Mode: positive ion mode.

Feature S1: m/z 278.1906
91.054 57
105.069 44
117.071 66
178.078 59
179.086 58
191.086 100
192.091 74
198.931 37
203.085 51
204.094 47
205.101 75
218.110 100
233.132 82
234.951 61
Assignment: Ion formula C20H24N+; adduct and structure open. Retention time: 34 s.

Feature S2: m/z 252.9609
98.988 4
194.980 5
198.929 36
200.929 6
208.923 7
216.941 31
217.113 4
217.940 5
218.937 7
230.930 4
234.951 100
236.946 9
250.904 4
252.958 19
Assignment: Likely inorganic or metal-containing ion. Retention time: 73 s.

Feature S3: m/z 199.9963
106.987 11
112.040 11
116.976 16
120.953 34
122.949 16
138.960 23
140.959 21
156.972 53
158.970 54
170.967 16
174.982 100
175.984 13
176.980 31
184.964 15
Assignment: Likely inorganic or metal-containing ion. A better scan would help confirm this. Retention time: 92 s.

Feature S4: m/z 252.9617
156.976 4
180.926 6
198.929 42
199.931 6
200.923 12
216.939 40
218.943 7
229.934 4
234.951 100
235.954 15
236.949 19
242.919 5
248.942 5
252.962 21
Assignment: Likely inorganic or metal-containing ion. Retention time: 105 s.

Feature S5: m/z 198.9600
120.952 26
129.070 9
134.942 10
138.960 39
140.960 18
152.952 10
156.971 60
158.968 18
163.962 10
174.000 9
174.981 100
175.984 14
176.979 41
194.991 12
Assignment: Likely inorganic or metal-containing ion. A better scan would help confirm this. Retention time: 106 s.

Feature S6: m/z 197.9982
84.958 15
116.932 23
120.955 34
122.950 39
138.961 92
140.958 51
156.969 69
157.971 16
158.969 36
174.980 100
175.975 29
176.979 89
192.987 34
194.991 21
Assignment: Likely inorganic or metal-containing ion. Retention time: 116 s.

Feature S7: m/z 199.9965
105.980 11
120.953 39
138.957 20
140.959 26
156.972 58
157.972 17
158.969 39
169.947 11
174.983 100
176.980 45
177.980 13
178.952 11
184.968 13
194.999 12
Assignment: Likely inorganic or metal-containing ion. A better scan would help confirm this. Retention time: 118 s.

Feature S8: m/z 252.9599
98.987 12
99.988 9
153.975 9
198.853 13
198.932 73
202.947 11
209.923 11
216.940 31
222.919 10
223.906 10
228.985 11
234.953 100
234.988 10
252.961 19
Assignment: Likely inorganic or metal-containing ion. A better scan would help confirm this. Retention time: 165 s.

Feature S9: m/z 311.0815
92.049 16 C6H6N+ (*c1ccc(N)cc1)
108.044 72 C6H6NO+
127.048 15
141.055 16 C7H9O3+ loss of C5H6N4OS
154.060 21 C6H8N3O2+ (*Nc1cc(OC)nc(OC)n1)
155.066 11
156.011 44 C6H6NO2S+ (*S(=O)(=O)c1ccc(N)cc1)
156.077 100 C6H10N3O2+ (*Nc1cc(OC)nc(OC)n1)
157.079 9
173.058 13
218.023 22 C6H8N3O4S+ (*S(=O)(=O)Nc1cc(OC)nc(OC)n1)
230.077 15
245.102 35 C12H13N4O2+ loss of H2O2S
311.080 68 C12H15N4O4S+ (precursor)
Assignment: Likely Sulfadimethoxine, COc1cc(NS(=O)(=O)c2ccc(N)cc2)nc(OC)n1 (C12H14N4O4S, [M+H]+). Retention time: 233 s.
Ranked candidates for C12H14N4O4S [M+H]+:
Sulfadimethoxine, COc1cc(NS(=O)(=O)c2ccc(N)cc2)nc(OC)n1, p=75%
sulphamoprine, COc1cc(OC)nc(NS(=O)(=O)c2ccc(N)cc2)n1, p=9%
Sulfadoxine, COc1ncnc(NS(=O)(=O)c2ccc(N)cc2)c1OC, p=5%
other, p=11%

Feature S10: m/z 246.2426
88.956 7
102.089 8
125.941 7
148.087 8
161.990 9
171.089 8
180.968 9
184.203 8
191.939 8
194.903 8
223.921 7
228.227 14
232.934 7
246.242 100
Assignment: Best ion formula, uncertain: C14H32NO2+. Retention time: 273 s.

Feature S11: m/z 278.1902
91.054 40 C7H7+ loss of C13H17N
103.055 29 C8H7+ loss of C12H17N
105.069 33 C8H9+ loss of C12H15N
117.069 72 C9H9+ loss of C11H15N
129.071 27 C10H9+ loss of C10H15N
155.087 40
178.077 43
191.087 100
203.084 32
204.091 35
205.101 69 C16H13+ loss of C4H11N
218.109 89
219.112 34
233.132 49 C18H17+ loss of C2H7N
Assignment: Ion formula C20H24N+; adduct and structure open. Likely class: Dibenzocycloheptenes. Retention time: 311 s.

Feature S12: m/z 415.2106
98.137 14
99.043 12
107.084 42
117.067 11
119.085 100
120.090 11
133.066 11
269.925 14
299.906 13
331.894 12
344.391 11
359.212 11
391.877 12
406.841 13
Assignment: Best ion formula, uncertain: C24H31O6+. Much of the strong signal is not assigned to this ion. Retention time: 352 s.

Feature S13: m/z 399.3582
116.074 6
172.132 7 C9H18NO2+
172.969 7
205.922 6
223.933 6
243.931 7
296.294 100 C19H38NO+ loss of C4H9NO2
297.299 25
311.187 8
315.835 7
329.202 7
361.870 7
379.316 15
380.317 7
Assignment: Likely formula C23H46N2O3 ([M+H]+, ion C23H47N2O3+). Likely class: Carboxylic acids and derivatives. Retention time: 387 s.
Ranked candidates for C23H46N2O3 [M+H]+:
pendecamaine, CCCCCCCCCCCCCCCC(=O)NCCC[N+](C)(C)CC(=O)[O-], p=46%
other, p=54%

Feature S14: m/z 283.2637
91.056 19
93.070 55 C7H9+ loss of C11H26O2
95.085 71 C7H11+ loss of C11H24O2
97.062 35
97.102 31 C7H13+ loss of C11H22O2
107.086 100 C8H11+ loss of C10H24O2
109.101 33 C8H13+ loss of C10H22O2
111.078 21
111.115 22
121.101 64 C9H13+ loss of C9H22O2
125.096 45 C8H13O+ loss of C10H22O
135.116 57 C10H15+ loss of C8H20O2
149.131 63
163.146 33
Assignment: Likely formula C18H34O2 ([M+H]+, ion C18H35O2+). Retention time: 432 s.

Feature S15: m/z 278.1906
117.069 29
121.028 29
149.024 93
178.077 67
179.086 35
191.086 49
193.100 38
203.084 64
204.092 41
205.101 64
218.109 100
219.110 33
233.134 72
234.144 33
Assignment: Ion formula C20H24N+; adduct and structure open. Retention time: 440 s.

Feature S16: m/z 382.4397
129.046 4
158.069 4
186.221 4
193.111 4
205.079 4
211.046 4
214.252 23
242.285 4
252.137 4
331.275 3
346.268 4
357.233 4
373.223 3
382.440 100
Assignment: Best ion formula, uncertain: C26H56N+. Retention time: 494 s.

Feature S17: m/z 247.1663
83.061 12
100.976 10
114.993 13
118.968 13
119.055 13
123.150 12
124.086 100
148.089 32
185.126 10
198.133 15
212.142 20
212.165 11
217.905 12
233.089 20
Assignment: Best ion formula, uncertain: C12H19N6+. A better scan would help confirm this. Much of the strong signal is not assigned to this ion. Retention time: 496 s.

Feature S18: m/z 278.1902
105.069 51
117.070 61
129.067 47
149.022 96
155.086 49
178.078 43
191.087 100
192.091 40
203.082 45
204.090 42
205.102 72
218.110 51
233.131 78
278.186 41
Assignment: Ion formula C20H24N+; adduct and structure open. Retention time: 507 s.

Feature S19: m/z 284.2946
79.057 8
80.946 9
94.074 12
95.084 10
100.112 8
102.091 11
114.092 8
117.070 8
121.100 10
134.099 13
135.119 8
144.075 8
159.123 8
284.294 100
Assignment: Best ion formula, uncertain: C18H38NO+. Retention time: 510 s.

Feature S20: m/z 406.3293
95.088 9
122.113 7
165.015 8
183.108 8
213.128 7 C15H17O+ loss of C10H27NO2
253.186 7
299.196 7
339.210 7
360.323 100 C24H42NO+ loss of CH2O2
361.326 13
365.247 8
388.147 7
404.251 7
406.329 42 C25H44NO3+ (precursor)
Assignment: Ion formula C25H44NO3+; adduct and structure open. A better scan would help confirm this. Retention time: 510 s.

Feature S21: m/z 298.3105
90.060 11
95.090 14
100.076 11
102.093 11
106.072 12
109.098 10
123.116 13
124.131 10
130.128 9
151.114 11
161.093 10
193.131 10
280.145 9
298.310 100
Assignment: Best ion formula, uncertain: C19H40NO+. Retention time: 525 s.

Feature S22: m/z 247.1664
80.948 8
107.062 22
124.086 100 C6H10N3+ loss of C6H9N3
125.089 26
127.075 9
131.047 8
134.098 8
134.977 9
148.087 14 C8H10N3+ loss of C4H9N3
149.129 8
152.064 12
194.140 14 C9H16N5+ loss of C3H3N
203.139 9
212.148 21
Assignment: Best ion formula, uncertain: C12H19N6+. Retention time: 528 s.

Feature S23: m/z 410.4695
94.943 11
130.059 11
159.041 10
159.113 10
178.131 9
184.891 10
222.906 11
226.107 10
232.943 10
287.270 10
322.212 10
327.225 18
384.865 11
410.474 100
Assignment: Best ion formula, uncertain: C28H60N+. A better scan would help confirm this. Retention time: 532 s.

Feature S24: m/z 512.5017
95.087 10 C7H11+
102.093 25
146.981 11
184.891 20
210.126 11
256.264 100 C16H34NO+
257.267 13
274.273 14 C16H36NO2+
283.263 84 C18H35O2+
284.269 21
305.127 11
356.249 11
427.236 10
512.505 72 C32H66NO3+ (precursor)
Assignment: Best ion formula, uncertain: C32H66NO3+. Retention time: 546 s.

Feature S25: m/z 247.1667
107.060 20 C6H7N2+ loss of C6H12N4
108.109 7
109.059 7
109.101 7 C8H13+ loss of C4H6N6
124.087 100 C6H10N3+ loss of C6H9N3
148.088 47 C8H10N3+ loss of C4H9N3
162.907 9
165.118 14
166.115 7
167.118 7
175.114 9
188.070 8
189.113 14 C10H13N4+ loss of C2H6N2
206.139 6 C10H16N5+ loss of C2H3N
Assignment: Best ion formula, uncertain: C12H19N6+. A better scan would help confirm this. Retention time: 562 s.

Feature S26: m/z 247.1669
64.035 5
83.061 5 C4H7N2+ loss of C8H12N4
107.059 9 C6H7N2+ loss of C6H12N4
107.088 5
124.087 100 C6H10N3+ loss of C6H9N3
125.089 8
136.088 5 C7H10N3+ loss of C5H9N3
148.088 26
149.090 6
159.066 5 C8H7N4+ loss of C4H12N2
165.111 7
189.113 15 C10H13N4+ loss of C2H6N2
207.054 6
245.129 5
Assignment: Ion formula C12H19N6+; adduct and structure open. A better scan would help confirm this. Retention time: 592 s.

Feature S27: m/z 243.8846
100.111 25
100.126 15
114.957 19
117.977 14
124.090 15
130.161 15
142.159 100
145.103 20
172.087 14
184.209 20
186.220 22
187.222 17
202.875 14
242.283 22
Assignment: Formula: undetermined. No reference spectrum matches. Retention time: 788 s.

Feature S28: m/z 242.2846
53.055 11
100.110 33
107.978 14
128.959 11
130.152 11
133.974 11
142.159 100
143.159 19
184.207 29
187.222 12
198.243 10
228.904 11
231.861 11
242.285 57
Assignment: Ion formula C16H36N+; adduct and structure open. Retention time: 790 s.

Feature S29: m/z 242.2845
100.112 26 C6H14N+ loss of C10H22
113.951 5
114.131 5
128.142 7 C8H18N+ loss of C8H18
130.158 18 C8H20N+ loss of C8H16
142.158 87 C9H20N+ loss of C7H16
143.160 15
160.081 4
184.205 19 C12H26N+ loss of C4H10
186.221 24 C12H28N+ loss of C4H8
187.229 5
192.027 4
198.223 5
242.285 100 C16H36N+ (precursor)
Assignment: Likely Tetrabutylammonium, CCCC[N+](CCCC)(CCCC)CCCC (C16H36N, [M]+). Likely class: Organonitrogen compounds. Retention time: 839 s.
Ranked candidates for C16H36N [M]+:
Tetrabutylammonium, CCCC[N+](CCCC)(CCCC)CCCC, p=80%
other, p=20%

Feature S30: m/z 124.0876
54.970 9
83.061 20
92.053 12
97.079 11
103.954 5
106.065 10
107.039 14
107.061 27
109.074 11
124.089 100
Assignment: Neutral losses: NH3 to 107.061. Low-mass fragments fit 83.061 C4H7N2+. Formula: undetermined. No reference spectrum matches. Retention time: 841 s.

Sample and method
MS platform: maXis
Method: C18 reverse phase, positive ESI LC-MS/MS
Run type: blank
MassIVE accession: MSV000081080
